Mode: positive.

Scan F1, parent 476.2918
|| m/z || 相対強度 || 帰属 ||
|| 71.0495 || 144 || C4H7O+ ||
|| 95.0856 || 162 || C7H11+ ||
|| 109.1014 || 139 || C8H13+ ||
|| 118.0686 || 235 || C5H12NS+ ||
|| 119.0527 || 121 || C5H11OS+ ||
|| 130.0652 || 155 || C9H8N+ ||
|| 136.0792 || 999 || C5H14NOS+ ||
|| 149.0963 || 371 || C10H13O+ ||
|| 151.0754 || 198 || C9H11O2+ ||
|| 159.0919 || 731 || C10H11N2+ ||
|| 177.1640 || 134 || C13H21+ ||
|| 187.0875 || 177 || C11H11N2O+ ||
|| 195.0031 || 262 ||  ||
|| 313.2280 || 123 || C20H29N2O+ ||
|| 341.2249 || 142 || C18H33N2O2S+ ||
|| 394.3184 || 123 ||  ||
|| 412.3296 || 171 ||  ||
|| 458.3363 || 144 ||  ||
Interpretation: C26H42N3O3S+; most likely C26H41N3O3S as [M+H]+. No structure assigned. Estimated probability 0.85. Eluted at 305 s.
Candidates for C26H41N3O3S [M+H]+, with the chance of each: CCCCCCCCCC(=O)NC(Cc1c[nH]c2ccccc12)C(=O)NC(CO)CCSC (in silico) (0.18) | something else (0.82)

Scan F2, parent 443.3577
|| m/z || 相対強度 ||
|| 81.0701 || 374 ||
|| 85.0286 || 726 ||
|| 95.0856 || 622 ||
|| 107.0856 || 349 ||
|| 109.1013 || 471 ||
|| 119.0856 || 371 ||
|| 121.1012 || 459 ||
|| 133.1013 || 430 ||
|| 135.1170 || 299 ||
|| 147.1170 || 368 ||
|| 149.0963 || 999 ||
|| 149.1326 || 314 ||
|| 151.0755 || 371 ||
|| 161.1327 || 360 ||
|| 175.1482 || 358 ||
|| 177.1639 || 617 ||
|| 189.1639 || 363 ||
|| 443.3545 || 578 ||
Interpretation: Tentative formulas, best first: C23H47N4O4+ (92% of fragment height). By mass alone: 161.1327 C12H17+, 149.1326 C11H17+, 147.1170 C11H15+, 135.1170 C10H15+, 133.1013 C10H13+, 121.1012 C9H13+, 119.0856 C9H11+, 109.1013 C8H13+, 107.0856 C8H11+, 95.0856 C7H11+, 85.0286 C4H5O2+, 81.0701 C6H9+. Eluted at 307 s.

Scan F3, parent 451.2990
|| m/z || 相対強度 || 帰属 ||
|| 69.0702 || 175 || C5H9+ ||
|| 76.0219 || 455 || C2H6NS+ ||
|| 81.0701 || 576 || C6H9+ ||
|| 93.0699 || 147 || C7H9+ ||
|| 95.0856 || 359 || C7H11+ ||
|| 107.0856 || 214 || C8H11+ ||
|| 109.1013 || 264 || C8H13+ ||
|| 115.0366 || 183 ||  ||
|| 116.0164 || 148 || C4H6NOS+ ||
|| 121.1012 || 259 || C9H13+ ||
|| 123.1168 || 125 || C9H15+ ||
|| 135.1168 || 124 || C10H15+ ||
|| 140.0682 || 999 ||  ||
|| 144.0115 || 158 || C5H6NO2S+ ||
|| 149.1326 || 172 || C11H17+ ||
|| 162.0221 || 835 || C5H8NO3S+ ||
|| 179.0486 || 758 ||  ||
|| 451.3031 || 495 || C25H43N2O3S+ (precursor) ||
Interpretation: C25H43N2O3S+; most likely C25H42N2O3S as [M+H]+. No structure assigned. Estimated probability 0.76. Eluted at 308 s.
Candidates for C25H42N2O3S [M+H]+, with the chance of each: S-[(2E,6E,10E)-geranylgeranyl]-cysteinylglycine, CC(C)=CCCC(C)=CCCC(C)=CCCC(C)=CCSCC(N)C(=O)NCC(=O)O (0.47) | something else (0.53)

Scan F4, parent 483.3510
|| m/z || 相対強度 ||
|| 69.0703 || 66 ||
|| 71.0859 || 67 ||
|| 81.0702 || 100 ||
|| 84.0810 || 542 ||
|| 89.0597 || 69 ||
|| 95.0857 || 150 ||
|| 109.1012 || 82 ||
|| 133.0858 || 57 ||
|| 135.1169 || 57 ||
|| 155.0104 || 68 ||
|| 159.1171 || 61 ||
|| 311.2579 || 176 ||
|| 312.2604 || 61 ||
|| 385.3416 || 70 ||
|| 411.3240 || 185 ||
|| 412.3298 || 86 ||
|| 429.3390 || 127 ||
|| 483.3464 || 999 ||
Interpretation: By mass alone: 159.1171 C12H15+, 135.1169 C10H15+, 109.1012 C8H13+, 95.0857 C7H11+, 89.0597 C4H9O2+, 84.0810 C5H10N+, 81.0702 C6H9+, 71.0859 C5H11+, 69.0703 C5H9+. Often a marker: 84.0810 (lysine or pipecolate immonium); isomers are possible. Eluted at 308 s.

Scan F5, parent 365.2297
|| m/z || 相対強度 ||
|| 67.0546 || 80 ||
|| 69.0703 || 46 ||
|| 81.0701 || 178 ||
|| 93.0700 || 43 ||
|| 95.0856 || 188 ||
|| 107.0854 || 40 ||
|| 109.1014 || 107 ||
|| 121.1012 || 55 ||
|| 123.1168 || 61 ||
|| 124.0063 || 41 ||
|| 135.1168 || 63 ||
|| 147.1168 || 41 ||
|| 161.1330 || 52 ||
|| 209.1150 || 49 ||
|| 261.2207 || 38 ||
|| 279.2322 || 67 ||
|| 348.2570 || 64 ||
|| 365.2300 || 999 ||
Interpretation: By mass alone: 161.1330 C12H17+, 147.1168 C11H15+, 135.1168 C10H15+, 123.1168 C9H15+, 121.1012 C9H13+, 109.1014 C8H13+, 107.0854 C8H11+, 95.0856 C7H11+, 93.0700 C7H9+, 81.0701 C6H9+, 69.0703 C5H9+, 67.0546 C5H7+. Eluted at 306 s.

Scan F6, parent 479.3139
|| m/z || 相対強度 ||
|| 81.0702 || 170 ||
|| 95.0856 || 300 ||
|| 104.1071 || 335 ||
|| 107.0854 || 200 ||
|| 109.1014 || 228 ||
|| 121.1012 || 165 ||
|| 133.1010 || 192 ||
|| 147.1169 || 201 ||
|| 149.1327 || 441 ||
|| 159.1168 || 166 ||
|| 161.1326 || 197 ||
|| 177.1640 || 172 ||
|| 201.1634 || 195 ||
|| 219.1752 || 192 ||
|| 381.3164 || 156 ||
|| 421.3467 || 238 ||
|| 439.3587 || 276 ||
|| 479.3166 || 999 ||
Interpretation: By mass alone: 161.1326 C12H17+, 159.1168 C12H15+, 149.1327 C11H17+, 147.1169 C11H15+, 133.1010 C10H13+, 121.1012 C9H13+, 109.1014 C8H13+, 107.0854 C8H11+, 104.1071 C5H14NO+, 95.0856 C7H11+, 81.0702 C6H9+. Often a marker: 104.1071 (choline); isomers are possible. Eluted at 307 s.

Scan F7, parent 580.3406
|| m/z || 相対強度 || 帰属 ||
|| 69.0703 || 118 || C5H9+ ||
|| 76.0218 || 527 || C2H6NS+ ||
|| 81.0701 || 545 || C6H9+ ||
|| 93.0700 || 102 || C7H9+ ||
|| 95.0856 || 232 || C7H11+ ||
|| 107.0857 || 101 || C8H11+ ||
|| 109.1014 || 128 || C8H13+ ||
|| 116.0165 || 96 || C4H6NOS+ ||
|| 121.1013 || 166 || C9H13+ ||
|| 123.1171 || 80 || C9H15+ ||
|| 130.0500 || 102 || C5H8NO3+ ||
|| 135.1169 || 80 || C10H15+ ||
|| 144.0115 || 125 || C5H6NO2S+ ||
|| 149.1324 || 103 || C11H17+ ||
|| 162.0221 || 676 || C5H8NO3S+ ||
|| 179.0486 || 999 ||  ||
|| 233.0593 || 227 ||  ||
|| 308.0906 || 197 ||  ||
Interpretation: C30H50N3O6S+; most likely C30H49N3O6S as [M+H]+. No structure assigned. Estimated probability 0.89. Eluted at 306 s.
Candidates for C30H49N3O6S [M+H]+, with the chance of each: CC(C)=CCCC(C)=CCCC(C)=CCCC(C)=CCSCC(NC(=O)CCC(N)C(=O)O)C(=O)NCC(=O)O (0.47) | CC(C)=CCCC(C)=CCCC(C)=CCCC(C)=CCNC(CCC(=O)NC(CS)C(=O)NCC(=O)O)C(=O)O (0.14) | something else (0.39)

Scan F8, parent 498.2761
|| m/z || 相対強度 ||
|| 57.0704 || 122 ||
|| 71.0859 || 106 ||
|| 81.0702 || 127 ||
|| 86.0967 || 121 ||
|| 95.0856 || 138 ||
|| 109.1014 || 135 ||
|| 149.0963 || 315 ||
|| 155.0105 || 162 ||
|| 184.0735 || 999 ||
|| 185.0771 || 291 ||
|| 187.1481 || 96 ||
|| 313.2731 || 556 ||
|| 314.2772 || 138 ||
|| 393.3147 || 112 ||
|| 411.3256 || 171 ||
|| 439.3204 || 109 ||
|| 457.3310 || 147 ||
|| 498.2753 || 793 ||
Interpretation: By mass alone: 109.1014 C8H13+, 95.0856 C7H11+, 86.0967 C5H12N+, 81.0702 C6H9+, 71.0859 C5H11+, 57.0704 C4H9+. Eluted at 305 s.

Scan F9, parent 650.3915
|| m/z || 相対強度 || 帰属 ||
|| 81.0700 || 144 || C6H9+ ||
|| 95.0857 || 239 || C7H11+ ||
|| 107.0856 || 153 || C8H11+ ||
|| 109.1011 || 231 || C8H13+ ||
|| 119.0856 || 130 || C9H11+ ||
|| 121.1011 || 219 || C9H13+ ||
|| 149.1326 || 232 || C11H17+ ||
|| 155.0099 || 165 ||  ||
|| 159.1171 || 134 || C12H15+ ||
|| 175.1479 || 145 || C13H19+ ||
|| 177.1640 || 999 || C13H21+ ||
|| 189.1638 || 210 || C14H21+ ||
|| 199.1485 || 136 || C15H19+ ||
|| 203.1792 || 200 || C15H23+ ||
|| 217.1596 || 153 || C15H21O+ ||
|| 245.1541 || 228 || C16H21O2+ ||
|| 355.1857 || 155 ||  ||
|| 439.3207 || 492 || C29H43O3+ ||
Interpretation: C35H56NO10+; most likely C35H52O10 as [M+NH4]+. No structure assigned. Estimated probability 0.89. Eluted at 305 s.

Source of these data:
Source: Mus musculus
Mass spectrometer: Q Exactive
Preparation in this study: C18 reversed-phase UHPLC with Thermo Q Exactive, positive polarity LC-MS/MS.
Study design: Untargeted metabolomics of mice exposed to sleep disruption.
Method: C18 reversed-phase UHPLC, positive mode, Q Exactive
Treatment: sleep disruption (group not specified)
Strain: C57BL/6N
Dataset: ONR MouseStudy
MassIVE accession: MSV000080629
